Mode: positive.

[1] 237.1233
175.1233 ... 1.00 C11H15N2+ loss of CH2O3
148.1123 ... 1.00 C10H14N+ loss of C2H3NO3
192.0882 ... 0.48
158.0965 ... 0.16 C11H12N+ loss of CH5NO3
84.0809 ... 0.16 C5H10N+ loss of C7H7NO3
139.0505 ... 0.14 C6H7N2O2+ loss of C6H10O
213.9229 ... 0.14
237.1232 ... 0.13 precursor
176.1266 ... 0.13
87.0441 ... 0.11 C4H7O2+ loss of C8H10N2O
89.0598 ... 0.11
109.0651 ... 0.10 C7H9O+ loss of C5H8N2O2
97.0649 ... 0.09 C6H9O+ loss of C6H8N2O2
149.1157 ... 0.09
133.0864 ... 0.08
163.1233 ... 0.08 C10H15N2+ loss of C2H2O3
94.0652 ... 0.08 C6H8N+ loss of C6H9NO3
55.9349 ... 0.08
192.1017 ... 0.07 C11H14NO2+ loss of CH3NO
192.0798 ... 0.07
192.0769 ... 0.06
103.0392 ... 0.06 C4H7O3+ loss of C8H10N2
Best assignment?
Best ion formula, uncertain: C12H17N2O3+. Estimated probability 0.78. Retention time: 0.8 min.
Chance of each structure for C12H18N2O4 [M+H-H2O]+: pyrraline, NC(CCCCn1c(C=O)ccc1CO)C(=O)O 23%; other 77%

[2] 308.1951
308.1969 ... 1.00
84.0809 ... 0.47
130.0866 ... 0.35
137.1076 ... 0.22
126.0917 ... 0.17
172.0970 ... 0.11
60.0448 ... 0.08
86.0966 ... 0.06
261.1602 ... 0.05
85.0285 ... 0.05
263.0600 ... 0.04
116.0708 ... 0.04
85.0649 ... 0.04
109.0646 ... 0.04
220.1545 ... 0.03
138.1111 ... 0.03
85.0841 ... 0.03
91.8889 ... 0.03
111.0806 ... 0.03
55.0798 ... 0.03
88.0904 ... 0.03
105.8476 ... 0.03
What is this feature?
Small ions: 172.0970 C8H14NO3+, 137.1076 C8H13N2+, 130.0866 C6H12NO2+, 126.0917 C7H12NO+, 116.0708 C5H10NO2+, 111.0806 C7H11O+, 109.0646 C7H9O+, 86.0966 C5H12N+, 85.0649 C5H9O+, 85.0285 C4H5O2+, 84.0809 C5H10N+, 60.0448 C2H6NO+. Formula: undetermined. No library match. Retention time: 0.7 min.

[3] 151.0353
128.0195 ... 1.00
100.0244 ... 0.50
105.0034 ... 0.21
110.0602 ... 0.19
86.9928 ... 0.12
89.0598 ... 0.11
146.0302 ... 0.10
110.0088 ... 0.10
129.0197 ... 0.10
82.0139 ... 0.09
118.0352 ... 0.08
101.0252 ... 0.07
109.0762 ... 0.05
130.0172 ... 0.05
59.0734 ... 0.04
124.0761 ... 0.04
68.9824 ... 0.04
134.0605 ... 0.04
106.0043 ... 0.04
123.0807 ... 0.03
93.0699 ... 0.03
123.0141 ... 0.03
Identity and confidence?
Probably not a sample metabolite as such: magnesium adduct ion, MgC5H7N2O2+. Estimated probability 0.79. Retention time: 0.7 min.

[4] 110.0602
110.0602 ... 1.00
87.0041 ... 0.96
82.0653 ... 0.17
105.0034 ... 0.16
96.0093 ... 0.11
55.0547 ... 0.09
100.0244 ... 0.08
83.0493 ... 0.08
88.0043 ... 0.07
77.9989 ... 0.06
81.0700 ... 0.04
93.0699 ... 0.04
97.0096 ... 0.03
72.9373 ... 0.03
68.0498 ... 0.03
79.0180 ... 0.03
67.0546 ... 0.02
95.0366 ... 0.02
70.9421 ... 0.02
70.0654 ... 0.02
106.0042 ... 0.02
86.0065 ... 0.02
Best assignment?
Best ion formula, uncertain: C6H8NO+. This spectrum alone may not be enough to confirm it. Some main peaks are unassigned, so the spectrum may be mixed. Retention time: 0.8 min.

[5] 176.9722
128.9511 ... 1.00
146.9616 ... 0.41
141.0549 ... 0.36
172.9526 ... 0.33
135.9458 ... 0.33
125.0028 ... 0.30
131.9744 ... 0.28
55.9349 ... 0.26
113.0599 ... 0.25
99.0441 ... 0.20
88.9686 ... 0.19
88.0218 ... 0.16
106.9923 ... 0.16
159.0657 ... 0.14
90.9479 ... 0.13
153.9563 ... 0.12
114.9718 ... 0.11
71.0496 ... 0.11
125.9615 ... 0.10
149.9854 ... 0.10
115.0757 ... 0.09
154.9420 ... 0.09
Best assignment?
Likely inorganic or metal-containing ion. This scan alone may not settle the call. Estimated probability 0.78. Retention time: 0.7 min.

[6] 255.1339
175.1232 ... 1.00 C11H15N2+ loss of CH4O4
148.1123 ... 0.69 C10H14N+ loss of C2H5NO4
84.0809 ... 0.16 C5H10N+ loss of C7H9NO4
158.0965 ... 0.12 C11H12N+ loss of CH7NO4
176.1266 ... 0.09
89.0597 ... 0.08 C4H9O2+ loss of C8H10N2O2
94.0652 ... 0.07 C6H8N+ loss of C6H11NO4
149.1157 ... 0.06
237.1234 ... 0.06 C12H17N2O3+ loss of H2O
176.1071 ... 0.06 C11H14NO+ loss of CH5NO3
219.1131 ... 0.05 C12H15N2O2+ loss of 2 H2O
70.0655 ... 0.05 C4H8N+ loss of C8H11NO4
133.0861 ... 0.04 C6H13O3+ loss of C6H6N2O
239.1495 ... 0.04
255.1340 ... 0.04 precursor
163.1230 ... 0.03
96.0809 ... 0.03
95.0855 ... 0.03
87.0442 ... 0.03
150.0918 ... 0.03
237.1123 ... 0.02
192.1025 ... 0.02
What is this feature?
[M+H]+ of C12H18N2O4; best candidate, uncertain: pyrraline, NC(CCCCn1c(C=O)ccc1CO)C(=O)O. Estimated probability 0.68. Retention time: 0.8 min.
Chance of each structure for C12H18N2O4 [M+H]+: pyrraline, NC(CCCCn1c(C=O)ccc1CO)C(=O)O 68%; NC(CCCCc1cc(CO)[nH]c1C=O)C(=O)O 4%; other 28%

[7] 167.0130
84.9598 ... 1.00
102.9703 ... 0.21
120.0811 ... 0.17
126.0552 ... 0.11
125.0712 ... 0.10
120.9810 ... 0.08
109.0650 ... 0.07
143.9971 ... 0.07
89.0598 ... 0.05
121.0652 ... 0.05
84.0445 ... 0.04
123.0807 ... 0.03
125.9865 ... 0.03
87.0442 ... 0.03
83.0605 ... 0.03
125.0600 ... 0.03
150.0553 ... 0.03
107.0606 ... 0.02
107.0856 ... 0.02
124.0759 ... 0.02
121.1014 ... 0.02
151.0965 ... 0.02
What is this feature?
Probably not a sample metabolite as such: calcium adduct ion, CaC5H7N2O2+. Estimated probability 0.65. Retention time: 0.7 min.

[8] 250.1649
169.0860 ... 1.00 C9H13O3+ loss of C2H11NO2
109.0650 ... 0.61 C7H9O+ loss of C4H15NO4
129.0548 ... 0.21 C6H9O3+ loss of C5H15NO2
187.0971 ... 0.21 C9H15O4+ loss of C2H9NO
151.0756 ... 0.17 C9H11O2+ loss of C2H13NO3
215.0915 ... 0.17
127.0757 ... 0.16 C7H11O2+ loss of C4H13NO3
123.0806 ... 0.12
81.0700 ... 0.10 C6H9+ loss of C5H15NO5
233.1021 ... 0.10
111.0442 ... 0.10 C6H7O2+ loss of C5H17NO3
86.0965 ... 0.08
70.0653 ... 0.08
197.0814 ... 0.07
84.0809 ... 0.06
179.0701 ... 0.06
145.0862 ... 0.06 C7H13O3+ loss of C4H11NO2
70.0291 ... 0.06
170.0892 ... 0.05
141.0912 ... 0.05 C8H13O2+ loss of C3H11NO3
125.0600 ... 0.05 C7H9O2+ loss of C4H15NO3
163.0392 ... 0.05
Which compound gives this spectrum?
Likely formula C11H20O5 ([M+NH4]+, ion C11H24NO5+). Estimated probability 0.81. Retention time: 0.8 min.

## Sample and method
Organism or sample type: Mus musculus
Acquired on: Q Exactive
Treatment: mono-colonized with Parabacteroides goldsteinii
Material: feces
Project: Mono-Colonized GF Reporter Mice
